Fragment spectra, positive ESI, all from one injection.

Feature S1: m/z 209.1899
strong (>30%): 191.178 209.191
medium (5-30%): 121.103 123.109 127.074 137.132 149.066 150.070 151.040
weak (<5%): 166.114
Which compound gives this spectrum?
The ion is C14H25O+. May be an in-source fragment. RT = 366 s

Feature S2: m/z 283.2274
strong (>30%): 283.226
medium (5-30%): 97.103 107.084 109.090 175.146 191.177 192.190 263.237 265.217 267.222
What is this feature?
The ion is C17H31O3+. A better scan would help confirm this. RT = 367 s

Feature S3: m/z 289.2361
strong (>30%): 123.119 179.178 197.190 [C13H25O+ (loss of C3H8O3)] 271.225 [C16H31O3+ (loss of H2O)]
medium (5-30%): 95.087 97.103 109.100 [C8H13+] 198.195 272.227 289.236 [C16H33O4+ (precursor)]
Identity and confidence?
Tentatively the lipid MG 13:0 (C16H32O4, [M+H]+). A better scan would help confirm this. Confidence 0.70. RT = 364 s

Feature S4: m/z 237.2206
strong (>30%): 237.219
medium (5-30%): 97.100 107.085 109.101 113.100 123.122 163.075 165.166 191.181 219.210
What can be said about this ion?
C16H29O+; most likely C16H28O as [M+H]+. No structure assigned. RT = 365 s

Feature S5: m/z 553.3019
strong (>30%): 473.347 [C24H50NaO7+ (loss of SO3)] 474.348
medium (5-30%): 107.088 125.098 133.090 151.116 177.113 [C8H17O4+] 183.139 [C11H19O2+] 255.239 327.227
Best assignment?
C24H50NaO10S+; most likely C24H50O10S as [M+Na]+. No structure assigned. A better scan would help confirm this. Confidence 0.75. RT = 364 s.
Ranked candidates for C24H50O10S [M+Na]+: 0.37 CCCCCCCCCCCCOCCOCCOCCOCCOCCOCCOS(=O)(=O)O; 0.63 none of these

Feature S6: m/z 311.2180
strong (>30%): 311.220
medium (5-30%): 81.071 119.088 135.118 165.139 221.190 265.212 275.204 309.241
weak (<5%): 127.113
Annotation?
Best ion formula, uncertain: C16H32NaO4+. Another ion of the same compound would help confirm this. RT = 364 s

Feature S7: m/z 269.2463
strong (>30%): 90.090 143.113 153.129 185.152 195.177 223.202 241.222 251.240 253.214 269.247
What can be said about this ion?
Best ion formula, uncertain: C17H33O2+. Some main peaks are unassigned, so the spectrum may be mixed. RT = 366 s

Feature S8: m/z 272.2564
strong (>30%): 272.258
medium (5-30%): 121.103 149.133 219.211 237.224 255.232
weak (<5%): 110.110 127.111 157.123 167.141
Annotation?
Best ion formula, uncertain: C16H34NO2+. RT = 363 s

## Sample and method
Source: Homo sapiens
Instrument: maXis
Preparation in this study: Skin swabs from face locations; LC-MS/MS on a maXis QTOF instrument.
Material: facial skin swab
Time: day 14, 4 hours after use
Treatment: Colgate facial cleanser
Data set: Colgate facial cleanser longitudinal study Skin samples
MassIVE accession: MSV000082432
